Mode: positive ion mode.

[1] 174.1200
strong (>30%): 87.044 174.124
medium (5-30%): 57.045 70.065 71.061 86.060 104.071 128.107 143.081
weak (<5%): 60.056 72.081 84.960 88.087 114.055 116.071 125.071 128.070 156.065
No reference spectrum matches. Formula: undetermined. Retention 0.4 min.

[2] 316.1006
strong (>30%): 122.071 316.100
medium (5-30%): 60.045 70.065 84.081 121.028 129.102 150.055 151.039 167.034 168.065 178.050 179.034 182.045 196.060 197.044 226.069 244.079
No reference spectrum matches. Formula: undetermined. Small ions: 129.102 C6H13N2O+, 122.071 C6H8N3+, 84.081 C5H10N+, 70.065 C4H8N+, 60.045 C2H6NO+. Commonly read as 84.081 (lysine or pipecolate immonium), 70.065 (proline immonium), though other structures fit. Retention 0.4 min.

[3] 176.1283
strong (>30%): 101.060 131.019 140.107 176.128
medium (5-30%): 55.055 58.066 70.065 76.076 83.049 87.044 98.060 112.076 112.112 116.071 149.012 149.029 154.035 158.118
The ion is C8H18NO3+. Retention 0.3 min.
Assigned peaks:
m/z 55.055 C4H7+
m/z 58.066 C3H8N+
m/z 70.065 C4H8N+
m/z 76.076 C3H10NO+
m/z 83.049 C5H7O+ loss of C3H11NO2
m/z 87.044 C4H7O2+ loss of C4H11NO
m/z 98.060 C5H8NO+ loss of C3H10O2
m/z 101.060 C5H9O2+ loss of C3H9NO
m/z 112.076 C6H10NO+ loss of C2H8O2
m/z 112.112 C7H14N+ loss of CH2O2 + H2O
m/z 116.071 C5H10NO2+ loss of C3H8O
m/z 140.107 C8H14NO+ loss of 2 H2O
m/z 158.118 C8H16NO2+ loss of H2O
m/z 176.128 C8H18NO3+ precursor

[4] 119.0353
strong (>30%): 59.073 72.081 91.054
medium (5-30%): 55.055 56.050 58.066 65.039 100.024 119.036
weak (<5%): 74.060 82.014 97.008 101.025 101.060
The ion is C5H3N4+. Another ion of the same compound would help confirm this. Retention 0.4 min.

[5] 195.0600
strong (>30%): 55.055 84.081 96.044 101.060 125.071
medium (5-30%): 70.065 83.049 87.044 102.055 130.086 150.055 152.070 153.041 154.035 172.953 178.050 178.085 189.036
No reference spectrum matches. Formula: undetermined. Small ions: 96.044 C5H6NO+, 83.049 C5H7O+, 70.065 C4H8N+, 55.055 C4H7+. Commonly read as 70.065 (proline immonium), though other structures fit. Retention 0.3 min.

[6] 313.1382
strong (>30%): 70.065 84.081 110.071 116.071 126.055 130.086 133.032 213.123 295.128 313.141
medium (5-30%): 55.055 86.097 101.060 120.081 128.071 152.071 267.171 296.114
Best ion formula, uncertain: C14H21N2O6+. Retention 0.4 min.
Assigned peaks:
m/z 55.055 C4H7+
m/z 70.065 C4H8N+
m/z 84.081 C5H10N+
m/z 86.097 C5H12N+
m/z 101.060 C5H9O2+
m/z 116.071 C5H10NO2+
m/z 120.081 C8H10N+
m/z 126.055 C6H8NO2+
m/z 128.071 C6H10NO2+
m/z 130.086 C6H12NO2+
m/z 152.071 C8H10NO2+
m/z 213.123 C10H17N2O3+
m/z 295.128 C14H19N2O5+ loss of H2O
m/z 296.114 C14H18NO6+ loss of NH3
m/z 313.141 C14H21N2O6+ precursor
Ranked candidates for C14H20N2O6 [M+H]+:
O=C(O)CCC(=O)N1CCCC1C(=O)N1CCCC1C(=O)O (in silico) (0.12)
something else (0.88)

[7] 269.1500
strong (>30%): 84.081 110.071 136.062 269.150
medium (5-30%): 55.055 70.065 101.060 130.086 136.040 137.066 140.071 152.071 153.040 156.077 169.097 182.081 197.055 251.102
Best ion formula, uncertain: C13H21N2O4+. Another ion of the same compound would help confirm this. Retention 0.4 min.

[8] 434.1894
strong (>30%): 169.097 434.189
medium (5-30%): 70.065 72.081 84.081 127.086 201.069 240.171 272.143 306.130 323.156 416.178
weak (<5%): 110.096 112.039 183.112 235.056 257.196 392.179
Ion C17H32N5O4S2+, likely [M+H]+ of C17H31N5O4S2; structure open. Retention 0.4 min.
Assigned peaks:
m/z 70.065 C4H8N+
m/z 72.081 C4H10N+
m/z 84.081 C5H10N+
m/z 110.096 C7H12N+
m/z 112.039 C5H6NO2+
m/z 127.086 C6H11N2O+
m/z 169.097 C8H13N2O2+
m/z 183.112 C9H15N2O2+
m/z 235.056 C8H15N2O2S2+
m/z 240.171 C12H22N3O2+
m/z 257.196 C12H25N4O2+
m/z 272.143 C12H22N3O2S+
m/z 306.130 C12H24N3O2S2+
m/z 323.156 C12H27N4O2S2+
m/z 392.179 C15H30N5O3S2+ loss of C2H2O
m/z 416.178 C17H30N5O3S2+ loss of H2O
m/z 434.189 C17H32N5O4S2+ precursor

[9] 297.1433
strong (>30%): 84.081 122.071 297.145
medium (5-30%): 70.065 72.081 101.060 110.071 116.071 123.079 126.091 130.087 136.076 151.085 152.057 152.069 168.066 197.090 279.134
Best ion formula, uncertain: C14H21N2O5+. This scan alone may not settle the call. Retention 0.4 min.
Assigned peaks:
m/z 70.065 C4H8N+
m/z 72.081 C4H10N+
m/z 84.081 C5H10N+
m/z 101.060 C5H9O2+
m/z 116.071 C5H10NO2+
m/z 126.091 C7H12NO+
m/z 130.087 C6H12NO2+
m/z 136.076 C8H10NO+
m/z 168.066 C8H10NO3+
m/z 279.134 C14H19N2O4+ loss of H2O
m/z 297.145 C14H21N2O5+ precursor

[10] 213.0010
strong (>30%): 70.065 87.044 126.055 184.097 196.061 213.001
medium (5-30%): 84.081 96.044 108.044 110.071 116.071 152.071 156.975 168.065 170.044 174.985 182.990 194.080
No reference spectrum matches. Formula: undetermined. Mass differences fit CH2O to 182.990. Retention 0.3 min.

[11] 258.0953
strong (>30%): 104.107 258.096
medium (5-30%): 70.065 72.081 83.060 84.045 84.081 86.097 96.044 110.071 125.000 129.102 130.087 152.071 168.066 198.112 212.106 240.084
Best ion formula, uncertain: C9H17NNaO6+. Another ion of the same compound would help confirm this. Retention 0.3 min.
Assigned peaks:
m/z 70.065 C4H8N+
m/z 72.081 C4H10N+
m/z 84.045 C4H6NO+
m/z 84.081 C5H10N+
m/z 86.097 C5H12N+
m/z 96.044 C5H6NO+
m/z 104.107 C5H14NO+
m/z 130.087 C6H12NO2+
m/z 152.071 C8H10NO2+
m/z 168.066 C8H10NO3+ loss of CH7NaO3
m/z 240.084 C9H15NNaO5+ loss of H2O
m/z 258.096 C9H17NNaO6+ precursor

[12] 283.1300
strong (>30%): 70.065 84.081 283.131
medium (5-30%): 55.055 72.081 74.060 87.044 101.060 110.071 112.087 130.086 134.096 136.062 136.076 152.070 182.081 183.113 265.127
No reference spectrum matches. Formula candidates: C13H19N2O5+, score 0.20. Small ions: 136.076 C8H10NO+, 134.096 C9H12N+, 112.087 C5H10N3+, 110.071 C5H8N3+, 87.044 C4H7O2+, 84.081 C5H10N+, 74.060 C3H8NO+, 72.081 C4H10N+, 70.065 C4H8N+, 55.055 C4H7+. Commonly read as 136.076 (tyrosine immonium), 110.071 (histidine immonium), 84.081 (lysine or pipecolate immonium), though other structures fit. Retention 0.4 min.

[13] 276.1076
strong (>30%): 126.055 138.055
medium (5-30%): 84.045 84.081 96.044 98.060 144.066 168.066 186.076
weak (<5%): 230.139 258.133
Likely N-Acetylmuramic Acid, CC(=O)NC1C(O)OC(CO)C(O)C1OC(C)C(=O)O (C11H19NO8, [M+H-H2O]+). Likely class: Organooxygen compounds. Retention 0.4 min.
Assigned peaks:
m/z 84.045 C4H6NO+
m/z 84.081 C5H10N+
m/z 96.044 C5H6NO+
m/z 98.060 C5H8NO+
m/z 126.055 C6H8NO2+
m/z 138.055 C7H8NO2+
m/z 144.066 C6H10NO3+
m/z 168.066 C8H10NO3+
m/z 186.076 C8H12NO4+ loss of C3H6O3
Ranked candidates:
N-Acetylmuramic Acid, CC(=O)NC1C(O)OC(CO)C(O)C1OC(C)C(=O)O as [M+H-H2O]+ (0.72)
CC(O)=NC1C2OCC(O2)C(O)C1OC(C)C(=O)O as [M+H]+ (0.17)
something else (0.11)

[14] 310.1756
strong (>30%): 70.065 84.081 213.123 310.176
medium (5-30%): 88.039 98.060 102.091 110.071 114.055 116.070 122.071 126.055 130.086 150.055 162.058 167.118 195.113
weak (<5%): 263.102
[M+H]+ of C15H23N3O4; probably Pro-Pro-Pro, O=C(O)C1CCCN1C(=O)C1CCCN1C(=O)C1CCCN1 or a near isomer. Likely class: Polypeptides. Retention 0.4 min.
Assigned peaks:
m/z 70.065 C4H8N+
m/z 84.081 C5H10N+
m/z 88.039 C3H6NO2+
m/z 98.060 C5H8NO+
m/z 102.091 C5H12NO+
m/z 110.071 C5H8N3+
m/z 114.055 C5H8NO2+
m/z 116.070 C5H10NO2+
m/z 122.071 C6H8N3+
m/z 126.055 C6H8NO2+
m/z 130.086 C6H12NO2+
m/z 150.055 C8H8NO2+
m/z 167.118 C9H15N2O+
m/z 195.113 C10H15N2O2+
m/z 213.123 C10H17N2O3+ loss of C5H7NO
m/z 310.176 C15H24N3O4+ precursor
Ranked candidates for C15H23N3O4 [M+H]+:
Pro-Pro-Pro, O=C(O)C1CCCN1C(=O)C1CCCN1C(=O)C1CCCN1 (0.76)
something else (0.24)

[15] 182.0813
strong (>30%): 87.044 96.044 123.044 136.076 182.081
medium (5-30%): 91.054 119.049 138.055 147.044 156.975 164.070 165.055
[M+H]+ of C9H11NO3; best candidate, uncertain: Tyrosine, NC(Cc1ccc(O)cc1)C(=O)O. Retention 0.3 min.
Assigned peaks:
m/z 87.044 C4H7O2+ loss of C5H5NO
m/z 91.054 C7H7+ loss of C2H5NO3
m/z 96.044 C5H6NO+ loss of C4H6O2
m/z 119.049 C8H7O+ loss of CH5NO2
m/z 123.044 C7H7O2+ loss of C2H5NO
m/z 136.076 C8H10NO+ loss of CH2O2
m/z 138.055 C7H8NO2+ loss of C2H4O
m/z 147.044 C9H7O2+ loss of H2O + NH3
m/z 164.070 C9H10NO2+ loss of H2O
m/z 165.055 C9H9O3+ loss of NH3
m/z 182.081 C9H12NO3+ precursor
Ranked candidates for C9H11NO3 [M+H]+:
Tyrosine, NC(Cc1ccc(O)cc1)C(=O)O (0.65)
something else (0.35)

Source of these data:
Organism: Mus musculus
MS platform: Q Exactive
Method: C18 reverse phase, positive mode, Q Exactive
Treatment: MV
Latitude and longitude as deposited: 42.06 N, 87.67 W
Time: necropsy
Material: stool
Extract: methanol-water (1:1)
Strain: C57BL/6N
Sleep: sleep deprivation
Dataset: ONR Primary - Stool
Tags: sleep, GNPS, ONR, Stool, Metabolomics
Accession: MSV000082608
